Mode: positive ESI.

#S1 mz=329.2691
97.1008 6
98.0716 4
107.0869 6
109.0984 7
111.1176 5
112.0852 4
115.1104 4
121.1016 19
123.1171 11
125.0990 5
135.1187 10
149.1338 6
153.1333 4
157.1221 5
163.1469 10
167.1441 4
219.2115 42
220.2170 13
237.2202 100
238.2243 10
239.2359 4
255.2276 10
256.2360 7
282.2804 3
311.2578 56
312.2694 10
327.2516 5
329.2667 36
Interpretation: Probably MG 16:1, C19H36O4, as [M+H]+. (p = 0.76). Eluted at 405 s.
Peaks:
- 97.1008 C7H13+
- 111.1176 C8H15+
- 115.1104 C7H15O+
- 121.1016 C9H13+
- 123.1171 C9H15+
- 157.1221 C9H17O2+ loss of C10H20O2
- 163.1469 C12H19+ loss of C7H18O4
- 167.1441 C11H19O+ loss of C8H18O3
- 219.2115 C16H27+ loss of C3H10O4
- 237.2202 C16H29O+ loss of C3H8O3
- 239.2359 C16H31O+ loss of C3H6O3
- 311.2578 C19H35O3+ loss of H2O
- 329.2667 C19H37O4+ precursor

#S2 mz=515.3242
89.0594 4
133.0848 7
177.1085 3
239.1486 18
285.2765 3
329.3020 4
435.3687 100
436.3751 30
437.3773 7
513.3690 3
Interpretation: [M+H]+ of C24H50O9S; a weak lead is CCCCCCCCCCCCCCOCCOCCOCCOCCOCCOS(=O)(=O)O or something close to it. Class: Organic sulfuric acids and derivatives. (p = 0.62). Eluted at 406 s.
Peaks:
- 133.0848 C6H13O3+
- 239.1486 C10H23O6+
- 435.3687 C24H51O6+ loss of SO3
Candidates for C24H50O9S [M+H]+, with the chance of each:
- CCCCCCCCCCCCCCOCCOCCOCCOCCOCCOS(=O)(=O)O, p=62%
- something else, p=38%

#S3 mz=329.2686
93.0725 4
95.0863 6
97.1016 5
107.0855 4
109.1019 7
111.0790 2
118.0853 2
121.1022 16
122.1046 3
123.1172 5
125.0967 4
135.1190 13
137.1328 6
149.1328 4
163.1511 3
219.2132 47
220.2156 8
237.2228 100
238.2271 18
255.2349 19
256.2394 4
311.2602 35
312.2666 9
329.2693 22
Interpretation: Probably MG 16:1, C19H36O4, as [M+H]+. Eluted at 407 s.

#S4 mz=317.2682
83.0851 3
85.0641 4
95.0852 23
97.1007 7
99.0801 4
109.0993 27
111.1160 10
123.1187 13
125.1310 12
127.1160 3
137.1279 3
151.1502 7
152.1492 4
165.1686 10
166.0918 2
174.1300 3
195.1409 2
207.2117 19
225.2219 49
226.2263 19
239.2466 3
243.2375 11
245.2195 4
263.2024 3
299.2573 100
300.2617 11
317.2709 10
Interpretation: Probably MG 15:0, C18H36O4, as [M+H]+. (p = 0.80). Eluted at 407 s.
Peaks:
- 95.0852 C7H11+
- 97.1007 C7H13+
- 111.1160 C8H15+
- 125.1310 C9H17+ loss of C9H20O4
- 207.2117 C15H27+ loss of C3H10O4
- 225.2219 C15H29O+ loss of C3H8O3
- 299.2573 C18H35O3+ loss of H2O
- 317.2709 C18H37O4+ precursor

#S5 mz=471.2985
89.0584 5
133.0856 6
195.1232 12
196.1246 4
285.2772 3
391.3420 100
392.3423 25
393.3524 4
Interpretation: [M+H]+ of C22H46O8S; probably CCCCCCCCCCCCCCOCCOCCOCCOCCOS(=O)(=O)O or a near isomer. Class: Organic sulfuric acids and derivatives. (p = 0.70). Eluted at 407 s.
Peaks:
- 89.0584 C4H9O2+
- 133.0856 C6H13O3+
- 195.1232 C8H19O5+
- 391.3420 C22H47O5+ loss of SO3
Candidates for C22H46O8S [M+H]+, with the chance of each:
- CCCCCCCCCCCCCCOCCOCCOCCOCCOS(=O)(=O)O, p=70%
- something else, p=30%

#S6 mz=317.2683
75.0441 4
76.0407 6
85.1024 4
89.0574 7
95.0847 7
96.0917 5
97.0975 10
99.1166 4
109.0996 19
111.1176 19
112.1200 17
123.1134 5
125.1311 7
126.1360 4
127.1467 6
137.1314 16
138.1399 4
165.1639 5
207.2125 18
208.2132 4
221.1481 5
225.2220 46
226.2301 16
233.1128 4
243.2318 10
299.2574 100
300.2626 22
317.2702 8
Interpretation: Probably MG 15:0, C18H36O4, as [M+H]+. (p = 0.78). Eluted at 408 s.
Peaks:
- 85.1024 C6H13+
- 95.0847 C7H11+
- 99.1166 C7H15+
- 111.1176 C8H15+
- 125.1311 C9H17+ loss of C9H20O4
- 127.1467 C9H19+ loss of C9H18O4
- 137.1314 C10H17+ loss of C8H20O4
- 165.1639 C12H21+ loss of C6H16O4
- 225.2220 C15H29O+ loss of C3H8O3
- 243.2318 C15H31O2+ loss of C3H6O2
- 299.2574 C18H35O3+ loss of H2O
- 317.2702 C18H37O4+ precursor

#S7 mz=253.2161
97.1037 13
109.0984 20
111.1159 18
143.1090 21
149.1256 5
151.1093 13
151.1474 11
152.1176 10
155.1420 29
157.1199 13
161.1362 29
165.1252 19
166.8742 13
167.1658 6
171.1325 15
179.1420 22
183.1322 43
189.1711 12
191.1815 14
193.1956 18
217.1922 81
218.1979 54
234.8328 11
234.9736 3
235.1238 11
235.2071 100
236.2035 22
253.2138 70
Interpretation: Ion formula C16H29O2+; adduct and structure open. This scan alone may not settle the call. Eluted at 409 s.

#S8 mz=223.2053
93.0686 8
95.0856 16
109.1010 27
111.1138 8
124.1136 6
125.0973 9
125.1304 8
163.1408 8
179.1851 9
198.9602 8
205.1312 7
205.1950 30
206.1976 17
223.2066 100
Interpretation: Likely formula C15H26O ([M+H]+, ion C15H27O+). (p = 0.87). Eluted at 411 s.
Peaks:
- 93.0686 C7H9+ loss of C8H18O
- 95.0856 C7H11+ loss of C8H16O
- 109.1010 C8H13+ loss of C7H14O
- 205.1950 C15H25+ loss of H2O
- 223.2066 C15H27O+ precursor
Candidates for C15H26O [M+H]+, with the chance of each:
- Guaiol(-), CC1CCC(C(C)(C)O)CC2=C1CCC2C, p=34%
- Bisabolol, CC(C)=CCCC(C)(O)C1CC=C(C)CC1, p=17%
- Globulol, CC1CCC2C1C1C(CCC2(C)O)C1(C)C, p=10%
- alpha-Caryophyllene alcohol, CC1(C)CC2C(C1)C1(C)CCCC2(C)C1O, p=5%
- something else, p=34%

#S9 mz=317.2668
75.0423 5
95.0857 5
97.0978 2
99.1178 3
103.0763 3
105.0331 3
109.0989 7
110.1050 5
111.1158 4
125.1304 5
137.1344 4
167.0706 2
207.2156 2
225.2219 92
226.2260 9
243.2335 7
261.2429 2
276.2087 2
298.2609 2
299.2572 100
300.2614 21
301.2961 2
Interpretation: Probably MG 15:0, C18H36O4, as [M+H]+. (p = 0.80). Eluted at 413 s.
Peaks:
- 95.0857 C7H11+
- 225.2219 C15H29O+ loss of C3H8O3
- 243.2335 C15H31O2+ loss of C3H6O2
- 299.2572 C18H35O3+ loss of H2O

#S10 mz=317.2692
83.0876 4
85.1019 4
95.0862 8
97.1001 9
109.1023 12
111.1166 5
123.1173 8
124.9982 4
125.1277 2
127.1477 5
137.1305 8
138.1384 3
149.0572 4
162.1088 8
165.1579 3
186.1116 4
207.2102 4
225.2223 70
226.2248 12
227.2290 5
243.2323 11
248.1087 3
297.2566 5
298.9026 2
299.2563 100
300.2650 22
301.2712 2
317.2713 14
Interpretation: Probably MG 15:0, C18H36O4, as [M+H]+. (p = 0.80). Eluted at 414 s.
Peaks:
- 95.0862 C7H11+
- 97.1001 C7H13+
- 109.1023 C8H13+
- 111.1166 C8H15+
- 123.1173 C9H15+ loss of C9H22O4
- 127.1477 C9H19+ loss of C9H18O4
- 207.2102 C15H27+ loss of C3H10O4
- 225.2223 C15H29O+ loss of C3H8O3
- 243.2323 C15H31O2+ loss of C3H6O2
- 299.2563 C18H35O3+ loss of H2O
- 317.2713 C18H37O4+ precursor

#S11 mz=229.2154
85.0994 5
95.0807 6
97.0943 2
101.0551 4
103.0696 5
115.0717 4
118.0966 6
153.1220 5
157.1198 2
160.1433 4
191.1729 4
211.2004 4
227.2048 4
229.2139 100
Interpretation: Ion formula C14H29O2+; adduct and structure open. This scan alone may not settle the call. Eluted at 416 s.

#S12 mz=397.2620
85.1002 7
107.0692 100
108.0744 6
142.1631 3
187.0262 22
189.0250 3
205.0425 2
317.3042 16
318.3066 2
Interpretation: [M+H]+ of C19H40O6S; a weak lead is 2-(2-pentadecoxyethoxy)ethyl hydrogen sulfate, CCCCCCCCCCCCCCCOCCOCCOS(=O)(=O)O or something close to it. (p = 0.61). Eluted at 417 s.
Peaks:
- 85.1002 C6H13+
- 107.0692 C4H11O3+
- 187.0262 C4H11O6S+
- 317.3042 C19H41O3+ loss of SO3
Candidates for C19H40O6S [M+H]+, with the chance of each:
- 2-(2-pentadecoxyethoxy)ethyl hydrogen sulfate, CCCCCCCCCCCCCCCOCCOCCOS(=O)(=O)O, p=61%
- something else, p=39%

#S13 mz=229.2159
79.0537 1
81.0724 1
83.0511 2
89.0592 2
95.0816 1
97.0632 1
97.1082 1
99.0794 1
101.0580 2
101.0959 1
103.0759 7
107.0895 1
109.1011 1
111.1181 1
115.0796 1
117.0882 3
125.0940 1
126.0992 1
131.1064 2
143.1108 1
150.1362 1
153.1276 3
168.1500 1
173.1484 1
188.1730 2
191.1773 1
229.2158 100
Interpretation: Likely formula C14H28O2 ([M+H]+, ion C14H29O2+). Eluted at 418 s.

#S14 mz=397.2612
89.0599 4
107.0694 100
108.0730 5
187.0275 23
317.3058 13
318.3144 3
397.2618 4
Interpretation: [M+H]+ of C19H40O6S; a weak lead is 2-(2-pentadecoxyethoxy)ethyl hydrogen sulfate, CCCCCCCCCCCCCCCOCCOCCOS(=O)(=O)O or something close to it. (p = 0.62). Eluted at 419 s.
Peaks:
- 89.0599 C4H9O2+
- 107.0694 C4H11O3+
- 187.0275 C4H11O6S+
- 317.3058 C19H41O3+ loss of SO3
- 397.2618 C19H41O6S+ precursor
Candidates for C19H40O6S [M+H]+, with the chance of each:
- 2-(2-pentadecoxyethoxy)ethyl hydrogen sulfate, CCCCCCCCCCCCCCCOCCOCCOS(=O)(=O)O, p=62%
- something else, p=38%

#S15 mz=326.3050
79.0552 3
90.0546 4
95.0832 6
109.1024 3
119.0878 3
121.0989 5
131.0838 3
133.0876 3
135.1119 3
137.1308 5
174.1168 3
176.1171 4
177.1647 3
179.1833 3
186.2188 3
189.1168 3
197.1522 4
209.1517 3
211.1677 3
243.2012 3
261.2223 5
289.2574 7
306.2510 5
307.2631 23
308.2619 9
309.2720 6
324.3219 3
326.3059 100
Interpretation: Ion formula C20H40NO2+; adduct and structure open. Eluted at 420 s.

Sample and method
Sample origin: Homo sapiens
Instrument: maXis
Study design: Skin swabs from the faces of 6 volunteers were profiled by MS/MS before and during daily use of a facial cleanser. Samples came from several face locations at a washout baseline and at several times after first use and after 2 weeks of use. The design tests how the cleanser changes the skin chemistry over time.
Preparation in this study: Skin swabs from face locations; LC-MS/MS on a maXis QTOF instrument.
Sample metadata: material: facial skin swab; treatment: Colgate facial cleanser; time: day 14, 24 hours after use
Data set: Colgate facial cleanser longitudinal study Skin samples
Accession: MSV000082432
